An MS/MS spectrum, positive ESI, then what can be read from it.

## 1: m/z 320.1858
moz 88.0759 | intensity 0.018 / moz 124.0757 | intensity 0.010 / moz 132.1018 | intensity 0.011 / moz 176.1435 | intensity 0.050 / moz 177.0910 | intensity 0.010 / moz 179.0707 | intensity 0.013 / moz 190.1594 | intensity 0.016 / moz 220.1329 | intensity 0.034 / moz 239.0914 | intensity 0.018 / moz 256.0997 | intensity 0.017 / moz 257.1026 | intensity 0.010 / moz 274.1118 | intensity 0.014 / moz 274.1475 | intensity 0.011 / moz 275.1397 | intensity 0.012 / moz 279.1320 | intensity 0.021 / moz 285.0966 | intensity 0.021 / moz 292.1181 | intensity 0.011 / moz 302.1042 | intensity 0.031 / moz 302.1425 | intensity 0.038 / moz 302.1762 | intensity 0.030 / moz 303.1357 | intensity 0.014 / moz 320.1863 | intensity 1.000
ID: Ion formula probably C18H26NO4+. Elutes at 3.4 min.

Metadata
Source given for the study: environmental samples
Acquired on: Q Exactive
Preparation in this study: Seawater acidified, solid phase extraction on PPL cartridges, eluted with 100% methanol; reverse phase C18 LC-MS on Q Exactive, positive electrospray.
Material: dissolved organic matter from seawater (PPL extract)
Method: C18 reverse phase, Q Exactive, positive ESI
Extract: solid phase extraction (PPL), methanol
Dataset: Lab ETNP 2017 and 2018
Repository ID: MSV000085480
